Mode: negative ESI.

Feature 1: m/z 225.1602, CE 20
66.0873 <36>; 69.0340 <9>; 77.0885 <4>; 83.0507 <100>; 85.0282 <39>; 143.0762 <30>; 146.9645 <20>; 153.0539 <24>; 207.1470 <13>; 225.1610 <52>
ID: Ion formula C12H21N2O2-; adduct and structure open. RT = 189 s

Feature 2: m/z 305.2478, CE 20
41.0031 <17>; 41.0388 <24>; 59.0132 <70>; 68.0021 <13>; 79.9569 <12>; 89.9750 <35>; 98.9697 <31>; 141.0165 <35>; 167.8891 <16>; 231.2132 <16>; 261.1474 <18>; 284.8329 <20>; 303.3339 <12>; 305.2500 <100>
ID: Ion formula C20H33O2-; adduct and structure open. RT = 190 s

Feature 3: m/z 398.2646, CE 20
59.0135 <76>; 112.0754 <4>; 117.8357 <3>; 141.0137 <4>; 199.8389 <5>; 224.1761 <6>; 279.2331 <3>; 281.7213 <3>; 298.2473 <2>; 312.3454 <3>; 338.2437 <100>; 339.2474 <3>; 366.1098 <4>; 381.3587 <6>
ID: Neutral losses: C2H4O2 to 338.2437. Fragments with one fitting formula: 59.0135 C2H3O2-. Ranked ion formulas (unconfirmed): C20H36N3O5- (score 0.45, explains 49%). RT = 190 s

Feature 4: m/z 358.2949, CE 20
41.9976 <2>; 59.0135 <100> <C2H3O2->; 86.8774 <3>; 133.0414 <4>; 155.8749 <3>; 277.1787 <3>; 297.2224 <3>; 298.2711 <6>; 314.2869 <4>; 330.0836 <7>; 338.2497 <3>; 340.0612 <7>
ID: Tentatively Palmitoylethanolamide, CCCCCCCCCCCCCCCC(=O)NCCO or a related isomer (C18H37NO2, [M+CH3COO]-). Another ion of the same compound would help confirm this. RT = 194 s

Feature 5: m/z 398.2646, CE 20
59.0140 <60> <C2H3O2->; 228.8900 <2>; 259.2808 <3>; 266.1707 <3>; 281.2477 <9> <C18H33O2->; 310.2851 <4> <C18H36N3O- loss of C2O4>; 319.3421 <3>; 320.2315 <2>; 338.2440 <100> <C18H32N3O3- loss of C2H4O2>; 339.2440 <6>
ID: Best ion formula, uncertain: C20H36N3O5-. RT = 195 s

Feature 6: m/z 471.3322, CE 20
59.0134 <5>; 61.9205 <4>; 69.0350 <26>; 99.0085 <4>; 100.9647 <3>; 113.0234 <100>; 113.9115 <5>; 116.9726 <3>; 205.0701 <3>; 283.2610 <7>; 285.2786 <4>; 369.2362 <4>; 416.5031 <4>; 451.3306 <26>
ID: Fragments with one fitting formula: 113.0234 C5H5O3-, 69.0350 C4H5O-. Possible markers: 113.0234 (hexuronic acid or hexose fragment). RT = 197 s

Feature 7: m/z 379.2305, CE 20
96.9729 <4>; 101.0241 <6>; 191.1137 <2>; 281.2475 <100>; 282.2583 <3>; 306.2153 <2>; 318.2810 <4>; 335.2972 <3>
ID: Fragments with one fitting formula: 101.0241 C4H5O3-. Ranked ion formulas (unconfirmed): C22H35O3S- (score 0.23, explains 45%). RT = 199 s

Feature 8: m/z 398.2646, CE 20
59.0138 <48> <C2H3O2->; 83.0468 <5>; 130.0878 <9> <C6H12NO2->; 178.8694 <6>; 190.0013 <7>; 210.9739 <4>; 283.2634 <5> <C18H35O2->; 292.2288 <4> <C18H30NO2->; 316.0480 <6>; 337.2663 <4>; 338.2437 <100> <C18H32N3O3- loss of C2H4O2>; 339.2475 <6>; 339.8878 <4>; 354.3245 <6>
ID: Best ion formula, uncertain: C20H36N3O5-. RT = 200 s

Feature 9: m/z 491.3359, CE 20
59.0136 <100> <C2H3O2->; 61.9865 <6>; 244.9466 <9>; 281.2477 <23> <C18H33O2->; 309.2767 <23>; 336.2524 <6>; 371.2944 <12> <C25H39O2->; 383.2959 <16> <C26H39O2->; 395.2936 <31> <C27H39O2- loss of C2H8O4>; 413.3053 <15> <C27H41O3- loss of C2H6O3>; 444.9671 <7>; 447.3434 <6>; 453.0595 <8>; 491.3333 <7> <precursor>
ID: Best ion formula, uncertain: C29H47O6-. RT = 201 s

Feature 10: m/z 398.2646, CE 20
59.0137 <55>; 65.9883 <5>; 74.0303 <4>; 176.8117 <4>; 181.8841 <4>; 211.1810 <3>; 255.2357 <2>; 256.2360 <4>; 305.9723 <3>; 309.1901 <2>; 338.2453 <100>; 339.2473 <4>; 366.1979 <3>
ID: Fragments with one fitting formula: 59.0137 C2H3O2-. Ranked ion formulas (unconfirmed): C20H36N3O5- (score 0.31, explains 44%). RT = 203 s

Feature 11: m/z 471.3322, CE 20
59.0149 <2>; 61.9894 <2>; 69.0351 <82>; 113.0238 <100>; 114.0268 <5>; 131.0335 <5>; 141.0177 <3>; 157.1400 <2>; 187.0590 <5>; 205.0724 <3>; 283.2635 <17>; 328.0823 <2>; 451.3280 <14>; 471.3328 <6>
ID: Fragments with one fitting formula: 113.0238 C5H5O3-, 69.0351 C4H5O-. Possible markers: 113.0238 (hexuronic acid or hexose fragment). RT = 204 s

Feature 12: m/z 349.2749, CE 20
91.0396 <2>; 255.2323 <100> <C16H31O2- loss of C6H6O>
ID: Best ion formula, uncertain: C22H37O3-. RT = 205 s

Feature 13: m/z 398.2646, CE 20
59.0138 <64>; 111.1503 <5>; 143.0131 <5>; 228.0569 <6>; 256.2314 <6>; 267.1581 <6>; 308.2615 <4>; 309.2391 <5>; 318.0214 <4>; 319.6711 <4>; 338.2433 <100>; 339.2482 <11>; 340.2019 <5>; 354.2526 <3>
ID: Neutral losses: C2H4O2 to 338.2433. Fragments with one fitting formula: 59.0138 C2H3O2-. Ranked ion formulas (unconfirmed): C20H36N3O5- (score 0.49, explains 49%). RT = 207 s

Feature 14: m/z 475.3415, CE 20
59.0138 <100> <C2H3O2->; 187.0950 <2>; 397.3115 <2>
ID: Best ion formula, uncertain: C29H47O5-. RT = 210 s

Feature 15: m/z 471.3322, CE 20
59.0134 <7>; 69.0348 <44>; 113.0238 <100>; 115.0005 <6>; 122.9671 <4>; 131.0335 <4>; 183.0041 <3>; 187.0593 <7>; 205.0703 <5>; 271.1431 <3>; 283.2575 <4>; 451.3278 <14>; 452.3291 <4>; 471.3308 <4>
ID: Fragments with one fitting formula: 113.0238 C5H5O3-, 69.0348 C4H5O-, 59.0134 C2H3O2-. Possible markers: 113.0238 (hexuronic acid or hexose fragment). RT = 211 s

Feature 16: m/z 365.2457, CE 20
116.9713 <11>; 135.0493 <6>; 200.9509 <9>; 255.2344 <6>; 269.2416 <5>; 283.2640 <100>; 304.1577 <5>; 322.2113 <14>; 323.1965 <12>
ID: Ranked ion formulas (unconfirmed): C18H38O5P- (score 0.16, explains 31%). RT = 212 s

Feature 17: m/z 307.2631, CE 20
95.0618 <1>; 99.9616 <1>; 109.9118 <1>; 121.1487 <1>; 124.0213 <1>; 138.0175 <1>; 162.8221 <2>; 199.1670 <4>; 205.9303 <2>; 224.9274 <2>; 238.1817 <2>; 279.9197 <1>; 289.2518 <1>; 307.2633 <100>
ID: Best ion formula, uncertain: C20H35O2-. This scan alone may not settle the call. RT = 213 s

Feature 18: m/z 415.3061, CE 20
59.0138 <100> <C2H3O2->; 397.3095 <4>
ID: Best ion formula, uncertain: C23H43O6-. RT = 214 s

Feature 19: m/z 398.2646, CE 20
50.9559 <3>; 59.0138 <79> <C2H3O2->; 74.0244 <6> <C2H4NO2->; 75.0109 <7>; 87.0038 <7>; 152.9421 <3>; 255.2335 <8> <C16H31O2->; 256.2327 <13>; 337.2767 <3>; 338.2432 <100> <C18H32N3O3- loss of C2H4O2>; 339.2476 <11>; 349.1955 <3>; 368.3275 <4>; 378.2707 <5>
ID: Best ion formula, uncertain: C20H36N3O5-. This scan alone may not settle the call. RT = 215 s

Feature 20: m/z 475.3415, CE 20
42.9992 <4>; 59.0138 <100> <C2H3O2->; 61.9863 <5>; 99.0223 <3>; 153.9839 <2>; 168.9724 <3>; 255.2303 <2>; 311.1667 <5>; 337.2407 <2>; 387.3607 <3>; 423.9847 <5>; 438.2779 <3>; 460.2998 <2>; 461.3067 <3>
ID: Best ion formula, uncertain: C29H47O5-. RT = 216 s

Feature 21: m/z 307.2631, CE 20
59.0137 <6> <C2H3O2->; 135.0815 <1> <C9H11O->; 147.0173 <1>; 175.2074 <1>; 187.0284 <1>; 272.0999 <1>; 287.2309 <1>; 289.2484 <1>; 303.7647 <1>; 307.2634 <100> <precursor>
ID: Best ion formula, uncertain: C20H35O2-. RT = 216 s

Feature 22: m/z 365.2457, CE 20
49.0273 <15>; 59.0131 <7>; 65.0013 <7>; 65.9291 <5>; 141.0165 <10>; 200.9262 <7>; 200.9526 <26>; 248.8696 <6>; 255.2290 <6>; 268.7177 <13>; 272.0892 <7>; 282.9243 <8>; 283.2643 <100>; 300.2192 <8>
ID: Fragments with one fitting formula: 59.0131 C2H3O2-. Ranked ion formulas (unconfirmed): C18H38O5P- (score 0.11, explains 22%). RT = 217 s

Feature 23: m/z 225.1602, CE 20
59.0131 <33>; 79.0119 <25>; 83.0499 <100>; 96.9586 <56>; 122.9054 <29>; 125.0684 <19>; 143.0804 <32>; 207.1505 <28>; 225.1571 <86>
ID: Neutral losses: H2O to 207.1505. Fragments with one fitting formula: 83.0499 C5H7O-, 59.0131 C2H3O2-. RT = 219 s

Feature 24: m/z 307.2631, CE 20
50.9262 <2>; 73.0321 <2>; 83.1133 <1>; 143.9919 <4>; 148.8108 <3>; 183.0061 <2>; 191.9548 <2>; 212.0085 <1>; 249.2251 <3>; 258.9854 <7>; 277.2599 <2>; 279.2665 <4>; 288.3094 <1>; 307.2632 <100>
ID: Best ion formula, uncertain: C20H35O2-. This scan alone may not settle the call. RT = 220 s

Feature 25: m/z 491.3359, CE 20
59.0135 <100> <C2H3O2->; 122.0400 <14>; 159.0660 <11> <C7H11O4->; 161.0091 <9> <C5H5O6->; 185.8043 <11>; 186.0376 <9>; 187.9660 <20>; 279.2305 <19>; 286.9716 <15>; 321.8555 <9>; 342.9706 <17>; 357.2806 <10> <C24H37O2->; 387.1010 <9>; 431.3145 <18> <C27H43O4- loss of C2H4O2>
ID: Best ion formula, uncertain: C29H47O6-. RT = 222 s

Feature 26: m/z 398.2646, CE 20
59.0136 <67> <C2H3O2->; 80.8885 <2>; 112.0754 <4>; 186.8526 <4>; 190.1493 <2>; 225.1712 <7>; 283.2223 <3>; 284.2701 <3>; 320.2309 <3>; 330.2386 <3>; 338.2433 <100> <C18H32N3O3- loss of C2H4O2>; 339.1836 <8>; 378.2300 <2>
ID: Best ion formula, uncertain: C20H36N3O5-. RT = 223 s

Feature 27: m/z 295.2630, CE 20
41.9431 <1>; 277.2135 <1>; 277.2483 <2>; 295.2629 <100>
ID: Ion formula C19H35O2-; adduct and structure open. RT = 224 s

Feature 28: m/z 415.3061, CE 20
59.0136 <100> <C2H3O2->; 397.3143 <2>
ID: Best ion formula, uncertain: C23H43O6-. RT = 224 s

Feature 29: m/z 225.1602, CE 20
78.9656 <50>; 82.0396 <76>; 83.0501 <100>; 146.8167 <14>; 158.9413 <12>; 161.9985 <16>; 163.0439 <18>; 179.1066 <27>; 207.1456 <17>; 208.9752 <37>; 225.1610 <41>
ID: Best ion formula, uncertain: C12H21N2O2-. Some main peaks are unassigned, so the spectrum may be mixed. RT = 225 s

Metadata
Species named by the depositors: Mesocricetus auratus
MS platform: Agilent 6545 QTOF
Preparation in this study: Right brain hemisphere snap-frozen, lipids extracted at CEMBIO; reversed-phase UHPLC (Poroshell 120 EC-C18) with Agilent 6545 QTOF-MS, positive and negative ESI, iterative MS/MS.
Study design: Untargeted lipidomics of Syrian hamster brain across hibernation stages: torpor, arousal and euthermic control. The study uses iterative MS/MS to annotate brain lipids and re-identify a methylated lysophosphatidic acid that increases in torpor.
Run details: material: Brain; chromatography: Reversed phase; Agilent InfinityLab Poroshell 120 EC-C18 (100 x 3mm,2.7um)
Project: Advanced Lipidomics Using UHPLC-ESI-QTOF-MS/MS Reveals Novel Lipids in Hibernating Syrian Hamsters
Accession: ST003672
